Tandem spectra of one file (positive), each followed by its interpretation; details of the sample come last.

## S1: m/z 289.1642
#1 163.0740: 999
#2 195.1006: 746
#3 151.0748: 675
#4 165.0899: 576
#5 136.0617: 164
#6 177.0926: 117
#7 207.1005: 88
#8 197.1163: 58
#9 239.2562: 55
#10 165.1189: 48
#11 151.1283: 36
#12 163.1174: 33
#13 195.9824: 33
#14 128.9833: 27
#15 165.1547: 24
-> Likely formula C10H20N6O4 ([M+H]+, ion C10H21N6O4+). Class: Organooxygen compounds. This scan alone may not settle the call. RT 102 s.
Candidates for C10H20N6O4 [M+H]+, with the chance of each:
- COCNc1nc(NCOC)nc(N(CO)COC)n1 0.24
- COCN(CO)c1nc(N)nc(N(COC)COC)n1 0.16
- something else 0.60

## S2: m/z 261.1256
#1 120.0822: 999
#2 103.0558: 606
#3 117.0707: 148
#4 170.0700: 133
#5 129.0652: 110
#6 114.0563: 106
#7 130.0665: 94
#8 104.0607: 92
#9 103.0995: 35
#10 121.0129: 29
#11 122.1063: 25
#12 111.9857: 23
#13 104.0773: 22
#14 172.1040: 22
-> Composition C14H17N2O3+; not identified further. This scan alone may not settle the call. RT 107 s.

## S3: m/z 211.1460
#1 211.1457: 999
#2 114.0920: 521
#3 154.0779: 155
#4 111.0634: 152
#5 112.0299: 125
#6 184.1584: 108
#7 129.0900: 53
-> Small ions: 114.0920 C6H12NO+. Ranked ion formulas (unconfirmed): C11H19N2O2+, score 0.09. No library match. RT 110 s.

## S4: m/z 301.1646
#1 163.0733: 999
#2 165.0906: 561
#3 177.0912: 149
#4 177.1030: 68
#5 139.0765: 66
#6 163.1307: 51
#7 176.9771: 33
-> Likely formula C11H20N6O4 ([M+H]+, ion C11H21N6O4+). This scan alone may not settle the call. RT 128 s.
Candidates, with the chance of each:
- COCNc1nc(N(CO)COC)nc(N(CO)COC)n1 as [M+H-H2O]+ 0.15
- COCNc1nc(NC(C)=O)nc(N(COC)COC)n1 as [M+H]+ 0.06
- COCN(CO)c1nc(NCO)nc(N(COC)COC)n1 as [M+H-H2O]+ 0.05
- COCNc1nc(N(C)COC)nc(N(C=O)COC)n1 as [M+H]+ 0.03
- something else 0.71

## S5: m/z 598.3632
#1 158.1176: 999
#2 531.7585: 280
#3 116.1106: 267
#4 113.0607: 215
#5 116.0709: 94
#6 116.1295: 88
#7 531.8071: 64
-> Small ions: 116.0709 C5H10NO2+, 113.0607 C6H9O2+. Formula: undetermined. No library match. RT 135 s.

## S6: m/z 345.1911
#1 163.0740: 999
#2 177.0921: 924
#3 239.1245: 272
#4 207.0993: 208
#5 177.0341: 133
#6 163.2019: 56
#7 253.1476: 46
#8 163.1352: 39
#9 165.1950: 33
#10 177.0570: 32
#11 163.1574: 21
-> Best ion formula, uncertain: C13H25N6O5+. Possibly formed in the source. RT 145 s.

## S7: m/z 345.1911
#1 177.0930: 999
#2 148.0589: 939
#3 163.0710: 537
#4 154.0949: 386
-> Best ion formula, uncertain: C13H25N6O5+. Possibly formed in the source. RT 145 s.

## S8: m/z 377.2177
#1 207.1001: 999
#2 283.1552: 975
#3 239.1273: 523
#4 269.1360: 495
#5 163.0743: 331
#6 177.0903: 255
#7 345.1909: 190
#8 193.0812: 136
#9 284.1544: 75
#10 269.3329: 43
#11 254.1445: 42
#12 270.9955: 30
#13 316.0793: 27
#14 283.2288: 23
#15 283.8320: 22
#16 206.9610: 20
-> Losses from the precursor: CH4O to 345.1909. Main product ions: 284.1544 C8H22N5O6+, 254.1445 C7H20N5O5+, 193.0812 C6H13N2O5+, 163.0743 C10H11O2+. [M+H]+ of C14H28N6O6, probably COCN(CO)c1nc(N(COC)COC)nc(N(COC)COC)n1. Class: Organonitrogen compounds. RT 146 s.
Candidates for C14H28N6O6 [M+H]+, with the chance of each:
- COCN(CO)c1nc(N(COC)COC)nc(N(COC)COC)n1 0.77
- COCN(COC)c1nc(N(COC)COC)nc(N(COC)OC)n1 0.05
- something else 0.18

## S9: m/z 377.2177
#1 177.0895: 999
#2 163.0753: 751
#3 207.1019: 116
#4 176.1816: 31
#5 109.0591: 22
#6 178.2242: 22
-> [M+H]+ of C14H28N6O6; probably COCN(CO)c1nc(N(COC)COC)nc(N(COC)COC)n1 or a near isomer. RT 146 s.
Candidates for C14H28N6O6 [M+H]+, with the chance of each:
- COCN(CO)c1nc(N(COC)COC)nc(N(COC)COC)n1 0.48
- COCN(COC)c1nc(N(COC)COC)nc(N(COC)OC)n1 0.09
- something else 0.43

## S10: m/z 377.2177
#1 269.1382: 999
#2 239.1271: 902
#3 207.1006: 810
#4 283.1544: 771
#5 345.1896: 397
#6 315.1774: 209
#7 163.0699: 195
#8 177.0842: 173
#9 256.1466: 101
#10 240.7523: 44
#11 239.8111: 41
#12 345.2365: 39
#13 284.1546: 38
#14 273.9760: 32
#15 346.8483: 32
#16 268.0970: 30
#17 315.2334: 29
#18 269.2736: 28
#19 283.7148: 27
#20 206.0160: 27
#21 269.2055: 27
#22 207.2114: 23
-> Losses from the precursor: CH4O to 345.1896. [M+H]+ of C14H28N6O6, probably COCN(CO)c1nc(N(COC)COC)nc(N(COC)COC)n1. RT 148 s.
Candidates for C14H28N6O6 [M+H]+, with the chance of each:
- COCN(CO)c1nc(N(COC)COC)nc(N(COC)COC)n1 0.76
- COCN(COC)c1nc(N(COC)COC)nc(N(COC)OC)n1 0.05
- something else 0.19

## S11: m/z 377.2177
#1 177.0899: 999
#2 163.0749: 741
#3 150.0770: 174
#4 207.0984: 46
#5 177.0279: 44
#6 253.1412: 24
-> [M+H]+ of C14H28N6O6, probably COCN(CO)c1nc(N(COC)COC)nc(N(COC)COC)n1. RT 148 s.
Candidates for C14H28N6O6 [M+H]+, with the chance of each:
- COCN(CO)c1nc(N(COC)COC)nc(N(COC)COC)n1 0.79
- COCN(COC)c1nc(N(COC)COC)nc(N(COC)OC)n1 0.05
- something else 0.16

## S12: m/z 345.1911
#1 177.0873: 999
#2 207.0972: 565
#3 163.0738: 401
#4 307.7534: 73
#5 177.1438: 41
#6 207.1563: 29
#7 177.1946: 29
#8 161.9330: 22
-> Best ion formula, uncertain: C13H25N6O5+. Possibly formed in the source. RT 151 s.

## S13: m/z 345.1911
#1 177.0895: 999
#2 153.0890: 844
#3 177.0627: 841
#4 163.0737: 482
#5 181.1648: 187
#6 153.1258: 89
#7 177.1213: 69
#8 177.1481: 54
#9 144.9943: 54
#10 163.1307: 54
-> Best ion formula, uncertain: C13H25N6O5+. Possibly formed in the source. RT 151 s.

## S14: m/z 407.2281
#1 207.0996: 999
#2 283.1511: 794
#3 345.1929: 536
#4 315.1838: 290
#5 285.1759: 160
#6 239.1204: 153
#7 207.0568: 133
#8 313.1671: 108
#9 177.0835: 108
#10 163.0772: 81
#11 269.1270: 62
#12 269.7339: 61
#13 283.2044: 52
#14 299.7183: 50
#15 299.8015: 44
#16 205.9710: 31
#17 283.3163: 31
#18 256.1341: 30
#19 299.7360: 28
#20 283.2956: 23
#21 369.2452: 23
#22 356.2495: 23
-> Likely formula C15H30N6O7 ([M+H]+, ion C15H31N6O7+). This scan alone may not settle the call. RT 156 s.
Candidates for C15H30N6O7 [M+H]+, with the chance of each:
- COCOCN(COC)c1nc(N(CO)COC)nc(N(COC)COC)n1 0.31
- something else 0.69

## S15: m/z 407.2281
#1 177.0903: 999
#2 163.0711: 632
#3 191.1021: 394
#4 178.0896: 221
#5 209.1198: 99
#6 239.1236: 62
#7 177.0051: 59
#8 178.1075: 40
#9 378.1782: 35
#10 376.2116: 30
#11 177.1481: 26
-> Best ion formula, uncertain: C15H31N6O7+. This scan alone may not settle the call. RT 157 s.
Candidates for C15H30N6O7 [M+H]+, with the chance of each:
- COCOCN(COC)c1nc(N(CO)COC)nc(N(COC)COC)n1 0.31
- something else 0.69

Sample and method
Source: Salinispora mooreana
Acquired on: 6520 Quadrupole Time-of-Flight LC/MS
Run details: time: day 7; extract: ethyl acetate; strain: CNY_646; medium: A1 medium; setting: isolation site: Red sea
Dataset: Salinispora chemotyping project
Tags: salinispora
